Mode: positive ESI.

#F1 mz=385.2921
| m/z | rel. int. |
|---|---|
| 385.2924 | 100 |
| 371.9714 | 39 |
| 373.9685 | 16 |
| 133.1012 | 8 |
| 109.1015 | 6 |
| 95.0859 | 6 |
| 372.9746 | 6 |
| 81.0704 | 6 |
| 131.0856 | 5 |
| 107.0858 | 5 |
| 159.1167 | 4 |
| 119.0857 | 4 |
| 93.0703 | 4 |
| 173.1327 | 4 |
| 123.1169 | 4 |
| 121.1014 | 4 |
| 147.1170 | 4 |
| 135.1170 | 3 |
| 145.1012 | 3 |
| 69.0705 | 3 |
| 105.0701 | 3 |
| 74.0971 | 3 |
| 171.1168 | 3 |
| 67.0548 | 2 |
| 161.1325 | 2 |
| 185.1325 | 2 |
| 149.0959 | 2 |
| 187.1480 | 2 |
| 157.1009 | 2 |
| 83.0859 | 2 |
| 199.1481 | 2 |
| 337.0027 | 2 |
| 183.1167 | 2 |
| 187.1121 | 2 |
Ion formula C20H42NaO5+; adduct and structure open. Another ion of the same compound would help confirm this. RT 9.7 min.

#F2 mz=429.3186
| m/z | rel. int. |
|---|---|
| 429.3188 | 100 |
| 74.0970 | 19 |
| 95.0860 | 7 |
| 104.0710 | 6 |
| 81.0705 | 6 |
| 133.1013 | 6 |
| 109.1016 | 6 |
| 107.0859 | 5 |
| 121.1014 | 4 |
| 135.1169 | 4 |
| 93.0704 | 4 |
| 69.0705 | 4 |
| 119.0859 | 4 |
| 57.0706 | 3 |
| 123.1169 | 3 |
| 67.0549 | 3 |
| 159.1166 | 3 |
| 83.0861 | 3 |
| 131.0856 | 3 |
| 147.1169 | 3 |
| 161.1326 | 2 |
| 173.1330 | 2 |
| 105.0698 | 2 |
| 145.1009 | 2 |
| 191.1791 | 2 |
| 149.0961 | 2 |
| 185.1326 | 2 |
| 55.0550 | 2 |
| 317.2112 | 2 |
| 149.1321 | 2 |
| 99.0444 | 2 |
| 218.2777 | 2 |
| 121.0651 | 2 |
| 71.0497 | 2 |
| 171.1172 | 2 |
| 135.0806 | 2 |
Ion formula probably C22H46NaO6+. Another ion of the same compound would help confirm this. RT 9.6 min.

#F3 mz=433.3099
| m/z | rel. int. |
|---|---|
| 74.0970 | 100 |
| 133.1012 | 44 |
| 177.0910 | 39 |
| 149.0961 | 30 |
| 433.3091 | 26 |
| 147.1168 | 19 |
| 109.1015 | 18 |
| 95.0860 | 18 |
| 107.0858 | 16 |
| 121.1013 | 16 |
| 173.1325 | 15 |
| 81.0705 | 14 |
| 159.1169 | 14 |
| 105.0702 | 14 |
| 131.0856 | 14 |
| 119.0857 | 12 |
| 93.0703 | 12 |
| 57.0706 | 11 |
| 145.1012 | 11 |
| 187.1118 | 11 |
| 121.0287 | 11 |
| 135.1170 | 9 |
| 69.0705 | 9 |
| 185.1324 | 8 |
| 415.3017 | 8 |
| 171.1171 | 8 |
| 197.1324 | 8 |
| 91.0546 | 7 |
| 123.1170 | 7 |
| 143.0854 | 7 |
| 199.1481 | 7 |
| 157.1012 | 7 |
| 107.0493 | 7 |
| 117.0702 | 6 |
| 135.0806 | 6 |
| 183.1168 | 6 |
Ion formula probably C30H41O2+. RT 9.6 min.

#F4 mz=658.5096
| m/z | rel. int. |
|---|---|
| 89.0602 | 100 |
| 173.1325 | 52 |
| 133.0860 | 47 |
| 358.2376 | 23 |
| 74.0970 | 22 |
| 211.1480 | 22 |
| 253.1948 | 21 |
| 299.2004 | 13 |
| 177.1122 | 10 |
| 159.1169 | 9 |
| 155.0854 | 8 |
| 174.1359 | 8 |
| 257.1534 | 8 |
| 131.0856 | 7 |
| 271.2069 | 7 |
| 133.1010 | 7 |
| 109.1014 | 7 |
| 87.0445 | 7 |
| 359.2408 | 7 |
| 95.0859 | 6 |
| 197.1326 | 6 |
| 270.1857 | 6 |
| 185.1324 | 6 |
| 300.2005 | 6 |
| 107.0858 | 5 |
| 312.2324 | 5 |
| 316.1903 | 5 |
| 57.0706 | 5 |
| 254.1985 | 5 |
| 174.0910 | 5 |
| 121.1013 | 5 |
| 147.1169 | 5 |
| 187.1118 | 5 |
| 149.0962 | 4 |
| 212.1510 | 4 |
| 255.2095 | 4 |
Ion formula probably C33H72NO11+. RT 9.7 min.

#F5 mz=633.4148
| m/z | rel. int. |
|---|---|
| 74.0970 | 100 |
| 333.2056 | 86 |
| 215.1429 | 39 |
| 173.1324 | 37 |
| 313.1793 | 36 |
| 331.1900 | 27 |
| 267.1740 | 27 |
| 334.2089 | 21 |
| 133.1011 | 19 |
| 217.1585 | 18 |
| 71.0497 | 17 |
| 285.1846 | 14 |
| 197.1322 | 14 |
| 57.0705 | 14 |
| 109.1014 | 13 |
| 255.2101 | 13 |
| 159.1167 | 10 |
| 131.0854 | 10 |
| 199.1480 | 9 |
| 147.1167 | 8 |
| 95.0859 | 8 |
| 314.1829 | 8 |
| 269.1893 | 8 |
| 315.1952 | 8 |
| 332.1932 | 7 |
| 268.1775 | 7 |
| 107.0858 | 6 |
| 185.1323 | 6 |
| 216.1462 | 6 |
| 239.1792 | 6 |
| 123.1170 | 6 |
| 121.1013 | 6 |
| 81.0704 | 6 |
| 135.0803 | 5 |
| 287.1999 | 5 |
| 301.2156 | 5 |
Ion formula C40H57O6+; adduct and structure open. RT 9.7 min.

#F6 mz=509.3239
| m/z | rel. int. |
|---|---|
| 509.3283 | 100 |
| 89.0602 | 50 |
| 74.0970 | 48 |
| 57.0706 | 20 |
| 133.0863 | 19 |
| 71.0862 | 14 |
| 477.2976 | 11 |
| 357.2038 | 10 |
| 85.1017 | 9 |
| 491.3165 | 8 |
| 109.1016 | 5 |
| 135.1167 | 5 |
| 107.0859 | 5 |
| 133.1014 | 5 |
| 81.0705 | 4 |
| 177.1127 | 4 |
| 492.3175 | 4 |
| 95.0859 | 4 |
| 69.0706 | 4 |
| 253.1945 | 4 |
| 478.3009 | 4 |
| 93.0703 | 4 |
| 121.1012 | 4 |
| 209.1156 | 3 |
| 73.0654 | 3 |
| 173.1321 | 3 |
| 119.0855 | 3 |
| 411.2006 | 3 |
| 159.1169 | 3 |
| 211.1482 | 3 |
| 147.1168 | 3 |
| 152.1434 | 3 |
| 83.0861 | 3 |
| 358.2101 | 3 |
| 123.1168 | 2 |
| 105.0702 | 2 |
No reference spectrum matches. No confident formula. Mass differences fit CH4O to 477.2976. By mass alone: 152.1434 C10H18N+, 119.0855 C9H11+, 109.1016 C8H13+, 107.0859 C8H11+, 95.0859 C7H11+, 93.0703 C7H9+, 89.0602 C4H9O2+, 85.1017 C6H13+. RT 9.6 min.

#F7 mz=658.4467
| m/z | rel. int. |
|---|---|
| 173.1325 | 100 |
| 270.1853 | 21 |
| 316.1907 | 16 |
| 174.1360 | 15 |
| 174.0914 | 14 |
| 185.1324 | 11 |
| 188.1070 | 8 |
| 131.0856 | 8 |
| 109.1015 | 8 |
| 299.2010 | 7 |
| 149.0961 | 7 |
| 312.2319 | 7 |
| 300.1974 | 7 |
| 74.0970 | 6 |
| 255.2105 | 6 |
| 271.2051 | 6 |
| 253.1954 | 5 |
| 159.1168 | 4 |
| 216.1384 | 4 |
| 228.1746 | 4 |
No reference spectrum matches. Candidate ion formulas, none certain: C42H60NO5+ (score 0.59, explains 82%). By mass alone: 149.0961 C10H13O+, 109.1015 C8H13+. RT 9.6 min.

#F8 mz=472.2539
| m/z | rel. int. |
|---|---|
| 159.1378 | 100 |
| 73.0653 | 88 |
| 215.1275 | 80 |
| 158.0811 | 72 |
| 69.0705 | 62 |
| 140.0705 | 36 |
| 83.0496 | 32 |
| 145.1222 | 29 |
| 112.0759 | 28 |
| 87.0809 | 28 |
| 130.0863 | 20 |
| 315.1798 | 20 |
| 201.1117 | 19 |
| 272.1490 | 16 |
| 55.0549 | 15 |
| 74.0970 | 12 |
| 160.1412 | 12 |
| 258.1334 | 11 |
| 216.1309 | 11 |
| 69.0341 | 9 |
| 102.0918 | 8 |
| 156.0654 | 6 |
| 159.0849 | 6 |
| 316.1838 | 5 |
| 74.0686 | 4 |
Likely formula C23H37NO9 ([M+H]+, ion C23H38NO9+). RT 9.7 min.

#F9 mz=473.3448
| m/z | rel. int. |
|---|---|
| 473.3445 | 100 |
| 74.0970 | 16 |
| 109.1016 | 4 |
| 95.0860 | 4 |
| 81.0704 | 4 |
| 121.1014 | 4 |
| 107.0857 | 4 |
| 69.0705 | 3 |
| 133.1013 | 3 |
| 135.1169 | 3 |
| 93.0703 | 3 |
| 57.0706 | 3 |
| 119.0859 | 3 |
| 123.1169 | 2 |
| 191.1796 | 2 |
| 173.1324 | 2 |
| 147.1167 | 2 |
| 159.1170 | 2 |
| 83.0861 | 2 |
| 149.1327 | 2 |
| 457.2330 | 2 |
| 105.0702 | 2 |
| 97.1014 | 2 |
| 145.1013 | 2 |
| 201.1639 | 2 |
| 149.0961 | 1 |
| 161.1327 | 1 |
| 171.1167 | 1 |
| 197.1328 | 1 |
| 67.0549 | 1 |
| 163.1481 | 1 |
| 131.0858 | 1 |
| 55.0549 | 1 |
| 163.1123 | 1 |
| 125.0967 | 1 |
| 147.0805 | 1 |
Likely formula C24H50O7 ([M+Na]+, ion C24H50NaO7+). Another ion of the same compound would help confirm this. RT 9.7 min.

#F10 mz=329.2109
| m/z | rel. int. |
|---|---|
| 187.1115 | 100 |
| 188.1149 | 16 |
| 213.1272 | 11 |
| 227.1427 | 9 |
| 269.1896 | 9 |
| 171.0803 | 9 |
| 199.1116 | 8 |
[M+H]+ of C21H28O3; a weak lead is methyl 7-oxodehydroabietate, COC(=O)C1(C)CCCC2(C)c3ccc(C(C)C)cc3C(=O)CC12 or something close to it. RT 9.7 min.
Possible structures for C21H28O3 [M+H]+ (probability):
methyl 7-oxodehydroabietate, COC(=O)C1(C)CCCC2(C)c3ccc(C(C)C)cc3C(=O)CC12: 0.31
COC(=O)C1(C)CCCC2(C)c3cc(O)c(C(C)C)cc3C=CC12: 0.10
C=C(C)c1cc(O)cc2c1CCC1C(C)(C(=O)OC)CCCC21C: 0.08
something else: 0.51

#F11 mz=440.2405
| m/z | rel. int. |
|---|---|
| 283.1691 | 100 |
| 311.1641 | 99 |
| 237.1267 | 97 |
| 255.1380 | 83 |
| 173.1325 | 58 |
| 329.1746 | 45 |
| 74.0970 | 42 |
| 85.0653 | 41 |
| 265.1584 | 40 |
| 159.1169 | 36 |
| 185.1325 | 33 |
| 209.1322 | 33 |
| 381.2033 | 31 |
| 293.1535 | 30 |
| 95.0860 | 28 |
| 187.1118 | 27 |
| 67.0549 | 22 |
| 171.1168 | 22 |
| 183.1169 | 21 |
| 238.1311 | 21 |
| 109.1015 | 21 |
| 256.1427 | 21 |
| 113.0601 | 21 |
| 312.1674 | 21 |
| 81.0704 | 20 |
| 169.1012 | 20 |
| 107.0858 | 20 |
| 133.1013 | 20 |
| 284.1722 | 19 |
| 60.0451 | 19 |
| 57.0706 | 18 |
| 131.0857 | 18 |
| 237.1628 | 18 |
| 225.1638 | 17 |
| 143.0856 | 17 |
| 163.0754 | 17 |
Ion formula probably C24H35NNaO5+. Another ion of the same compound would help confirm this. RT 9.7 min.

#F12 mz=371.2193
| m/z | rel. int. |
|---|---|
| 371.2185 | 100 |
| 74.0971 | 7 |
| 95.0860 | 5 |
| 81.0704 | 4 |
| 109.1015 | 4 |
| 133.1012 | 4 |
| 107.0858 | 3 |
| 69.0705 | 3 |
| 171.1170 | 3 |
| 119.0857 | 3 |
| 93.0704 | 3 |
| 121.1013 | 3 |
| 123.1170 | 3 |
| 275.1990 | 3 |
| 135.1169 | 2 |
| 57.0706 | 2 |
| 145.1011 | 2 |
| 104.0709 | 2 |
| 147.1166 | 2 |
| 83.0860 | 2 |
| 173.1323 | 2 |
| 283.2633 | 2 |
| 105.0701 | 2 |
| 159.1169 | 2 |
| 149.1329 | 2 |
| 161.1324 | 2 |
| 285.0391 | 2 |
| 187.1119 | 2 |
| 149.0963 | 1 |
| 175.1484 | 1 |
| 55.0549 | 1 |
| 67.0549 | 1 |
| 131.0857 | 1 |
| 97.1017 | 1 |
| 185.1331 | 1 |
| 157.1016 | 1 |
Likely formula C21H32O4 ([M+Na]+, ion C21H32NaO4+). Another ion of the same compound would help confirm this. RT 9.6 min.

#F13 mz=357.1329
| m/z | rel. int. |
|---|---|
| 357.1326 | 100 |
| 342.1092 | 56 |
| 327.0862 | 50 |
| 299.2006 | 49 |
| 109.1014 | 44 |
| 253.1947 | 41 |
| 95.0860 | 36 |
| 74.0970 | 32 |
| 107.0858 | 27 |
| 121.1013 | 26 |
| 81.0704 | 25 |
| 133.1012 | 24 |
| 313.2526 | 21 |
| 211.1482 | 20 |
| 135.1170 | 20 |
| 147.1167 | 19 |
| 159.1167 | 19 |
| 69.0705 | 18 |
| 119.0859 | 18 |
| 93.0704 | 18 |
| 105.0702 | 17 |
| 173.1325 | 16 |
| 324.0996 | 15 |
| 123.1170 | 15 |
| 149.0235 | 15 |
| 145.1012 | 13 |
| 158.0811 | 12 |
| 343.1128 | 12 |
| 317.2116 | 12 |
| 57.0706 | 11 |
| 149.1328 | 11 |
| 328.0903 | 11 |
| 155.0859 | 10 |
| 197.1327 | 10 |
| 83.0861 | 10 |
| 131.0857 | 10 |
Ion formula probably C20H21O6+. RT 9.7 min.

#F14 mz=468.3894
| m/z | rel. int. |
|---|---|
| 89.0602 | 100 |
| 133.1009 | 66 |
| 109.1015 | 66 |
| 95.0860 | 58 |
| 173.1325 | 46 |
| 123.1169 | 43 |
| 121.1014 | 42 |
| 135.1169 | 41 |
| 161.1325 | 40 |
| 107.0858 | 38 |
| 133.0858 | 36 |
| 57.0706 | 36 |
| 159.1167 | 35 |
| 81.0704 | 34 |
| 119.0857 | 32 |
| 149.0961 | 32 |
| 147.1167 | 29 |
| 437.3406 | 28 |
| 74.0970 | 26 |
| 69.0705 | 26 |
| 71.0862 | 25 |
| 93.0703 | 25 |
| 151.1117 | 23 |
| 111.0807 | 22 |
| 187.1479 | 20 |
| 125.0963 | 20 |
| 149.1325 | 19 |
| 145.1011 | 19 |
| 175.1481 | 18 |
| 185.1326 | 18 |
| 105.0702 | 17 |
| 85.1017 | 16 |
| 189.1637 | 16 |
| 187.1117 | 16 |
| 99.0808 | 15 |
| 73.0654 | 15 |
Ion formula probably C24H54NO7+. This scan alone may not settle the call. RT 9.7 min.

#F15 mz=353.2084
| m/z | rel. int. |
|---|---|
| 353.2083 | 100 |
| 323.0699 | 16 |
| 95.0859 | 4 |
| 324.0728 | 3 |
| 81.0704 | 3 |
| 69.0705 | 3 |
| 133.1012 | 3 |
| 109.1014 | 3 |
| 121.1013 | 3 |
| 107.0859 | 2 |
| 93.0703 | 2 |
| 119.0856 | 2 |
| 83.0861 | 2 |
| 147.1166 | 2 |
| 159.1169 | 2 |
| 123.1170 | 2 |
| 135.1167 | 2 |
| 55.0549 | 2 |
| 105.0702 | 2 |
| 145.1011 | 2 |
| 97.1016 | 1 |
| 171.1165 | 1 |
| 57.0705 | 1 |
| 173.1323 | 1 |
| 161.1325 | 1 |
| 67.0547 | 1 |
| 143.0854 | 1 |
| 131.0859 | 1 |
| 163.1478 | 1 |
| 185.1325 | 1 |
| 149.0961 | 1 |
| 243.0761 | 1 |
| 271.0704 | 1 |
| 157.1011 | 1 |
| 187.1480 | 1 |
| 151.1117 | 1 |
Ion formula probably C21H30NaO3+. This scan alone may not settle the call. RT 9.7 min.

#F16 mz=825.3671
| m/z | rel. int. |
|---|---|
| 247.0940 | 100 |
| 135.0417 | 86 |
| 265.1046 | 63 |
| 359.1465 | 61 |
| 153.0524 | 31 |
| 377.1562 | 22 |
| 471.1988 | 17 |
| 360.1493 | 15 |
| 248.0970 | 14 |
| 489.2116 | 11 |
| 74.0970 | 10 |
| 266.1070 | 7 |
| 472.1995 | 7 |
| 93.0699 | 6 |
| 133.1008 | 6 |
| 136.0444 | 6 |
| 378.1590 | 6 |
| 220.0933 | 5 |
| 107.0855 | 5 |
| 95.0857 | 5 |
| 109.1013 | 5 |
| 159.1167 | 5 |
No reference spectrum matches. No confident formula. By mass alone: 93.0699 C7H9+, 74.0970 C4H12N+. RT 9.6 min.

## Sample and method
Source given for the study: environmental samples
Mass spectrometer: Q Exactive HF
Preparation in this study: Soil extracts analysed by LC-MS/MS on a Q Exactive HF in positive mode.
Method: positive mode LC-MS/MS, Q Exactive HF
Material: forest soil
Setting: forest
Title: Tuebingen Forest Soil Meta-Metabolome
